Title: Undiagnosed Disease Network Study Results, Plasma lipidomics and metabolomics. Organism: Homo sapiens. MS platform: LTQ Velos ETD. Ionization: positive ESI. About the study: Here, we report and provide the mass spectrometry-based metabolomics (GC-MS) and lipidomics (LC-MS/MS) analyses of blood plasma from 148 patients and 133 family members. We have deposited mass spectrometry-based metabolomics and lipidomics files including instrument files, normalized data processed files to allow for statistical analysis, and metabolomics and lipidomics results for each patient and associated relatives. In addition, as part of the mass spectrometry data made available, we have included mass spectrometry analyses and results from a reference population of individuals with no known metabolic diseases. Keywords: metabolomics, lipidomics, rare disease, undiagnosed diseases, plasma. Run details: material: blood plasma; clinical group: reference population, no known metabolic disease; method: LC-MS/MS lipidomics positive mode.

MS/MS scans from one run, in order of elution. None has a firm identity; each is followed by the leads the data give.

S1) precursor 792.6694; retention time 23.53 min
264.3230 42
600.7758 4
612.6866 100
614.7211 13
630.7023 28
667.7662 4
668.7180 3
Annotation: Ion formula probably C48H90NO7+. A better scan would help confirm this. Much of the strong signal is not assigned to this ion.

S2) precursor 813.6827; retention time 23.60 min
184.0358 100 C4H11NO5P+
753.6560 18
754.6552 5
795.7335 22
Annotation: Probably SM 42:2;O2, C47H93N2O6P, as [M+H]+. Confidence 0.72.

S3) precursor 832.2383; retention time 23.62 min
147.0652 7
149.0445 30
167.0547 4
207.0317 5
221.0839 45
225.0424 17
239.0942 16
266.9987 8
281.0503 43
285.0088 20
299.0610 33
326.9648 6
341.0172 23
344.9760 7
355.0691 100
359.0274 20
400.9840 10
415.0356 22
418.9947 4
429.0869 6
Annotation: Low-mass fragments fit 149.0445 C5H9O5+, 147.0652 C6H11O4+. No confident formula. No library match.

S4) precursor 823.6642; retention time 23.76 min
146.9817 15 C2H5NaO4P+
600.6073 3
618.6179 3
640.5998 100
641.6032 36
764.5928 44 C43H84NNaO6P+
765.5952 17
823.6664 4 precursor
Annotation: Ion C46H93N2NaO6P+, likely [M+Na]+ of C46H93N2O6P; structure open. Likely class: Sphingolipids. Confidence 0.90.

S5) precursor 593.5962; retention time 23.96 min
309.3260 23 C20H41N2+
310.3099 100 C20H40NO+
327.3363 34 C20H43N2O+
Annotation: Likely CCCCCCCCCCCCCCCCCC(=O)NCCNC(=O)CCCCCCCCCCCCCCCCC or a close isomer (C38H76N2O2, [M+H]+). Likely class: Fatty Acyls. Confidence 0.75.
Candidates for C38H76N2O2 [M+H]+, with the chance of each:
- 75% CCCCCCCCCCCCCCCCCC(=O)NCCNC(=O)CCCCCCCCCCCCCCCCC
- 25% something else

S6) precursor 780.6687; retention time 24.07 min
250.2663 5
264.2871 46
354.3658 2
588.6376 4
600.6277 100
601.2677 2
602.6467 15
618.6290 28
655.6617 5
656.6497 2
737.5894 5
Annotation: Composition C47H90NO7+; not identified further. A better scan would help confirm this.

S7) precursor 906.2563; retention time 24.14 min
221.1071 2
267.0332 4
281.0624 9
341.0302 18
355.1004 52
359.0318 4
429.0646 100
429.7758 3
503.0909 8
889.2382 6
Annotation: Likely siloxane background ion. A better scan would help confirm this. Confidence 0.93.

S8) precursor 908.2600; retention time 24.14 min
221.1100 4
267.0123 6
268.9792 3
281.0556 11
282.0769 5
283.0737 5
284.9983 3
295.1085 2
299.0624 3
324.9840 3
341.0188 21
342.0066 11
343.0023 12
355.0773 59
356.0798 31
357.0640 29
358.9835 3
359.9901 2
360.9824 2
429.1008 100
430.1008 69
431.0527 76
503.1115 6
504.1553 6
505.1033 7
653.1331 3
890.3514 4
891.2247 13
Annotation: Likely siloxane background ion. A better scan would help confirm this. Confidence 0.93.

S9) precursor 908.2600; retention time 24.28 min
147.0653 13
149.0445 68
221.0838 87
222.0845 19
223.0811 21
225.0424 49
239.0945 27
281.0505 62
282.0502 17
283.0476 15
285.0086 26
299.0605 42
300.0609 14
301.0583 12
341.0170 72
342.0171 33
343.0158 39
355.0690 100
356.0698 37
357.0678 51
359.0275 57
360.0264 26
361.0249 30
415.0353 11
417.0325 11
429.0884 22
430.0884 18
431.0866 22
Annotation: Low-mass fragments fit 149.0445 C5H9O5+, 147.0653 C6H11O4+. No confident formula. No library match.

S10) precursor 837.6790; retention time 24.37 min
146.9817 11 C2H5NaO4P+
614.6234 2
632.6339 3
654.6152 100
778.6068 45 C44H86NNaO6P+
837.6808 4 precursor
Annotation: Probably SM 42:1;O2, C47H95N2O6P, as [M+Na]+. Confidence 0.83.

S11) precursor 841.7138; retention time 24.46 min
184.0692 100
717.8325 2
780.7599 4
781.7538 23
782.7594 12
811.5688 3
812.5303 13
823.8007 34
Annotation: Composition C49H98N2O6P+; not identified further. A better scan would help confirm this.

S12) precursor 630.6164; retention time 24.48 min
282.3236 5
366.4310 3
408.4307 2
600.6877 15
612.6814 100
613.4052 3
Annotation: Likely inorganic or metal-containing ion. Confidence 0.80.

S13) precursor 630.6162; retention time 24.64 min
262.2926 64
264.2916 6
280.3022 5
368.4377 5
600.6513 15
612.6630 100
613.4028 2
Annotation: Composition C42H80NO2+; not identified further. A better scan would help confirm this. Much of the strong signal is not assigned to this ion.

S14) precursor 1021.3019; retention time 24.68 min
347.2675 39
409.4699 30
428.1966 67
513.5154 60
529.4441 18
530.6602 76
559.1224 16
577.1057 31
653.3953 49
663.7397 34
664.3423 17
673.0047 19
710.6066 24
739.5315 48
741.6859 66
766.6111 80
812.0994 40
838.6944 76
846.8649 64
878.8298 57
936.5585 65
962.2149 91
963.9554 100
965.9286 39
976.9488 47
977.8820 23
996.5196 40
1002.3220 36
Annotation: Ion formula probably C47H54N2NaO22+. This ion alone may not settle the call. Much of the strong signal is not assigned to this ion.

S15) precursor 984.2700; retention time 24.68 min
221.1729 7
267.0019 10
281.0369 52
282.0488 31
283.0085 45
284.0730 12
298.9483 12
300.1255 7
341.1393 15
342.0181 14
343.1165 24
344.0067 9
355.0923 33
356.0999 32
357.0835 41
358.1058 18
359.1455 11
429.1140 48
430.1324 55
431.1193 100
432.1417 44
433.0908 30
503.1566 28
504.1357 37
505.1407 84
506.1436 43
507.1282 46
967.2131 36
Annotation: Likely siloxane background ion. A better scan would help confirm this. Confidence 0.93.
